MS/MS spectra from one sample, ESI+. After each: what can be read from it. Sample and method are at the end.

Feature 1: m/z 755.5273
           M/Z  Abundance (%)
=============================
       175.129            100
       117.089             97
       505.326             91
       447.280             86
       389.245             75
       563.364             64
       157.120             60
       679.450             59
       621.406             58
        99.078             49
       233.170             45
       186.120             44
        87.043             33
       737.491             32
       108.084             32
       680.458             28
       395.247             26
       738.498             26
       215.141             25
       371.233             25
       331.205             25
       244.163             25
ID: Precursor loses NH3 to 738.498. Low-mass fragments fit 87.043 C4H7O2+. No formula scored well. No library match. It comes off at 9.9 min.

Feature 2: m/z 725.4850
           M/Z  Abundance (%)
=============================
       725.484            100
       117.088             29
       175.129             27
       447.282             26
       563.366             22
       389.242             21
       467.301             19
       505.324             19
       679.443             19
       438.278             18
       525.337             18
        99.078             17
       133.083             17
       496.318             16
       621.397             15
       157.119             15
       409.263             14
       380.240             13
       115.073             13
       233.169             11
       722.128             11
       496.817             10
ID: Precursor loses C2H6O to 679.443. No formula scored well. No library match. It comes off at 10.4 min.

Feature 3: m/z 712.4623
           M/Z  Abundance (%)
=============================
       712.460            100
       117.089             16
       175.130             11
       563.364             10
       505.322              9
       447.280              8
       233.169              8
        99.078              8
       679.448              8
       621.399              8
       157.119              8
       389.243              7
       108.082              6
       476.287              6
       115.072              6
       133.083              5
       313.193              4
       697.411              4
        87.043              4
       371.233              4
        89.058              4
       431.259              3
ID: Precursor loses C3H9NO2 to 621.399. Low-mass fragments fit 108.082 C7H10N+, 89.058 C4H9O2+, 87.043 C4H7O2+. Commonly read as 89.058 (polyethylene glycol unit), though other structures fit. No formula scored well. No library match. It comes off at 10.5 min.

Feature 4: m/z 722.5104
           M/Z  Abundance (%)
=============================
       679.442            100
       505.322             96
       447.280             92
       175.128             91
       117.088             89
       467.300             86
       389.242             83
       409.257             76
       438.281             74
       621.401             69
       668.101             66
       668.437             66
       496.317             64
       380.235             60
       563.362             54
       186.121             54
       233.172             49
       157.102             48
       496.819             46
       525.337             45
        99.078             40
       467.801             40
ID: No formula scored well. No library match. It comes off at 10.6 min.

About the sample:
Species: Rattus norvegicus
Acquired on: impact
Preparation in this study: Cecal contents weighed and extracted with added solvent in deep-well plate; C18 reversed-phase UHPLC, Bruker maXis Impact, positive mode LC-MS/MS.
Material: cecal content
Method: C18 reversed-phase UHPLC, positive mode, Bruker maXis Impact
